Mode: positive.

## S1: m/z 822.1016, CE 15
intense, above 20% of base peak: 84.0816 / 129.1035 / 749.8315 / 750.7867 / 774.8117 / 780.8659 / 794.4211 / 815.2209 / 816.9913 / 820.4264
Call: Unassigned. The spectrum may be mixed. Retention 411 s.

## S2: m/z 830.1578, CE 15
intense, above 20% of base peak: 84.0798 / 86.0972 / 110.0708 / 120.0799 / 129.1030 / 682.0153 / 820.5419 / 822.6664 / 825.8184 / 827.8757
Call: Unknown. The spectrum may be mixed. Retention 388 s.

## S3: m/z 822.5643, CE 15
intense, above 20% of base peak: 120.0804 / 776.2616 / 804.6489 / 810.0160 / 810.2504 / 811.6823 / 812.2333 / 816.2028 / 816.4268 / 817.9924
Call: Not annotated. The spectrum may be mixed. Retention 415 s.

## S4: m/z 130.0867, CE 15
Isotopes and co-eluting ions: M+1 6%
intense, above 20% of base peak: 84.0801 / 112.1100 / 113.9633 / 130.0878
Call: Tentative composition C6H12NO2+. Retention 41 s.

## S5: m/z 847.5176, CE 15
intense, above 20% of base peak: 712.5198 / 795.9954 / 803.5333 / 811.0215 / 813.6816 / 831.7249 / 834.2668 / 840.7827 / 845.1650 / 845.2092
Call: Neutral losses: CO2 to 803.5333. The spectrum may be mixed. Retention 411 s.

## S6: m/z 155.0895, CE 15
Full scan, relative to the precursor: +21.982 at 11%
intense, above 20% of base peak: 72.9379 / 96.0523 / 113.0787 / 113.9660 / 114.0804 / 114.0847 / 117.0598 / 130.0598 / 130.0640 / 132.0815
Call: Neutral losses: C2H2O to 113.0787. Retention 109 s.

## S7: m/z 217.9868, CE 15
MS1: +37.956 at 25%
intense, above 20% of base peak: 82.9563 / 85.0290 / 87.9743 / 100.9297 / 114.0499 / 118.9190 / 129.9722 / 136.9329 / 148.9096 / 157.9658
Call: Neutral losses: C2H4O2 to 157.9658. Retention 85 s.

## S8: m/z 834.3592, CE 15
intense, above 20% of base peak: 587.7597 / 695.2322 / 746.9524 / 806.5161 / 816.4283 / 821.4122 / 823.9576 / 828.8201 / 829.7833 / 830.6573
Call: Unknown. The spectrum may be mixed. Retention 414 s.

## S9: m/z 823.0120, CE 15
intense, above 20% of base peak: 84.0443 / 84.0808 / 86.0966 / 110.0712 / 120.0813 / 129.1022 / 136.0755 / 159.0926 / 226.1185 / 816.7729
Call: No annotation. The spectrum may be mixed. Retention 402 s.

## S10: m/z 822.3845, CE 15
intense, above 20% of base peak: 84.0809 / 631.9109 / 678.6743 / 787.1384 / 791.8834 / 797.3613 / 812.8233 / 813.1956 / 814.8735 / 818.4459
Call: No confident match or formula. The spectrum may be mixed. Retention 417 s.

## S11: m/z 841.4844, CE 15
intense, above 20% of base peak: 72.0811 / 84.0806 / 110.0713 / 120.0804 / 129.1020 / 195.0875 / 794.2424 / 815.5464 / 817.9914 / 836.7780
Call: No annotation. The spectrum may be mixed. Retention 381 s.

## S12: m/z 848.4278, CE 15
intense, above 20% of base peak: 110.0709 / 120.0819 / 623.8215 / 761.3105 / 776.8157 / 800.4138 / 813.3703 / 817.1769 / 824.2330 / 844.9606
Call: No confident match or formula. The spectrum may be mixed. Retention 397 s.

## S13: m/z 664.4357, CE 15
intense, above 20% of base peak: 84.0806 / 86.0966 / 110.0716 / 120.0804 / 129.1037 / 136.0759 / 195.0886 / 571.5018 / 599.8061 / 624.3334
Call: No annotation. The spectrum may be mixed. Retention 354 s.

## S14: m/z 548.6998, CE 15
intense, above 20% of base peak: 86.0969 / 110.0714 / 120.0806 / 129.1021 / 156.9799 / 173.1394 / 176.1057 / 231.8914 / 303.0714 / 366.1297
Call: Not annotated. The spectrum may be mixed. Retention 375 s.

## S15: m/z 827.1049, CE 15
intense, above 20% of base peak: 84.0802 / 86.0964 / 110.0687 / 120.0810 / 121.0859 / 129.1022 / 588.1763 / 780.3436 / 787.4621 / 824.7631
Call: Not annotated. The spectrum may be mixed. Retention 390 s.

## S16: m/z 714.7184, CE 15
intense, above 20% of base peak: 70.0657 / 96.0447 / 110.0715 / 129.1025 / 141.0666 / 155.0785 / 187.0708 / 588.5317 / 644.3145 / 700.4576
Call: No confident match or formula. The spectrum may be mixed. Retention 360 s.

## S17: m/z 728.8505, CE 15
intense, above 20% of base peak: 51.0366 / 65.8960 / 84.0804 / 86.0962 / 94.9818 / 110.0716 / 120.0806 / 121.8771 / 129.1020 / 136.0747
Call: Unassigned. The spectrum may be mixed. Retention 378 s.

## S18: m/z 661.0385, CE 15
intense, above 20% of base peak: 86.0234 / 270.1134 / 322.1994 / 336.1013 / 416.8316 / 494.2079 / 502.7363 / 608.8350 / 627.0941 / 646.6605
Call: No confident match or formula. The spectrum may be mixed. Retention 342 s.

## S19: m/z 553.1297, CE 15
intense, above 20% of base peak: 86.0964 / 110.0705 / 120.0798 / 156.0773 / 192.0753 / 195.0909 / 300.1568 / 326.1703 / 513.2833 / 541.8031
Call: No annotation. The spectrum may be mixed. Retention 362 s.

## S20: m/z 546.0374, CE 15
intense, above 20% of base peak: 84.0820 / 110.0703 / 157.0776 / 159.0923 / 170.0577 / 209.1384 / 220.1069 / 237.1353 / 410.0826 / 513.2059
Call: Unassigned. The spectrum may be mixed. Retention 258 s.

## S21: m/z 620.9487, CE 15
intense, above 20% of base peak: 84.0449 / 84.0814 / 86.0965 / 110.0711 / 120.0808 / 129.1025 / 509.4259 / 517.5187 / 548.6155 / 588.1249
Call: Unknown. The spectrum may be mixed. Retention 355 s.

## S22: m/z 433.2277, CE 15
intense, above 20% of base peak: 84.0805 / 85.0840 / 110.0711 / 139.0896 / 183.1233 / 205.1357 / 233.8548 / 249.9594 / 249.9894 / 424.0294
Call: No annotation. The spectrum may be mixed. Retention 121 s.

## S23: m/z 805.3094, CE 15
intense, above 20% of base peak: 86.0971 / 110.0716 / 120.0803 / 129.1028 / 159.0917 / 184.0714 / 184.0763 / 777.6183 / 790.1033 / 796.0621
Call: Unassigned. The spectrum may be mixed. Retention 390 s.

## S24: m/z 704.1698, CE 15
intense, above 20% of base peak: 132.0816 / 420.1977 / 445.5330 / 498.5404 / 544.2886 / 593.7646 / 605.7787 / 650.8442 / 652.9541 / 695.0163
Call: No annotation. The spectrum may be mixed. Retention 343 s.

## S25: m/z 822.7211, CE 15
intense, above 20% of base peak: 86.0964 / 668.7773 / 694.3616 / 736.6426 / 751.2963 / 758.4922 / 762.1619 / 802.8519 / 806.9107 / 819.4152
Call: Not annotated. The spectrum may be mixed. Retention 431 s.

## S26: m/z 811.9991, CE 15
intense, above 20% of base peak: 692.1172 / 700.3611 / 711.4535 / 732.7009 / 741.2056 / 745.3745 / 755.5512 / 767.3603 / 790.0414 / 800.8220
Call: No confident match or formula. The spectrum may be mixed. Retention 415 s.

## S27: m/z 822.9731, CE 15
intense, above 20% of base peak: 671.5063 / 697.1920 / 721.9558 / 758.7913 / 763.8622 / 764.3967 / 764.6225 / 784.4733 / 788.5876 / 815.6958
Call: Unassigned. The spectrum may be mixed. Retention 436 s.

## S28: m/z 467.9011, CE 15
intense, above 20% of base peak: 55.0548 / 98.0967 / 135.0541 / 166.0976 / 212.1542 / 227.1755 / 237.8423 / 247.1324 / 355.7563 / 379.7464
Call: No annotation. The spectrum may be mixed. Retention 174 s.

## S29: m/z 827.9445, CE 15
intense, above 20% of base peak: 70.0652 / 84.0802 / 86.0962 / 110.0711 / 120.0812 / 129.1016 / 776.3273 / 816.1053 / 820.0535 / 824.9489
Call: Not annotated. The spectrum may be mixed. Retention 384 s.

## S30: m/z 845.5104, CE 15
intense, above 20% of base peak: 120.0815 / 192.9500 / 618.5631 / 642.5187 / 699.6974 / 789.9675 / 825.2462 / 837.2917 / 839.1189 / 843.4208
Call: Not annotated. The spectrum may be mixed. Retention 396 s.

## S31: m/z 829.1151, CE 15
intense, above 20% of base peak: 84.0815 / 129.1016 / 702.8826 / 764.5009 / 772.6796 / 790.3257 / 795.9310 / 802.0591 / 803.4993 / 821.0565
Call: Unknown. The spectrum may be mixed. Retention 403 s.

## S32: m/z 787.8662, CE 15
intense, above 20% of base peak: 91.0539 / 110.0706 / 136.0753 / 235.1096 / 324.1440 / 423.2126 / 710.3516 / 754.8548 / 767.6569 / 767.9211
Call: Unknown. The spectrum may be mixed. Retention 354 s.

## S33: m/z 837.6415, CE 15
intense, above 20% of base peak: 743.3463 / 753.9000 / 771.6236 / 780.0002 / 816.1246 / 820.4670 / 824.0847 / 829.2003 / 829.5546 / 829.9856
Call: No confident match or formula. The spectrum may be mixed. Retention 405 s.

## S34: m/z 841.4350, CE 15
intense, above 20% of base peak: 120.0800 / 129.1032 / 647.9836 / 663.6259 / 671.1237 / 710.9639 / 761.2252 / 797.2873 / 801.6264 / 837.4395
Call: No confident match or formula. The spectrum may be mixed. Retention 424 s.

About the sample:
Instrument: Waters SYNAPT G2-S
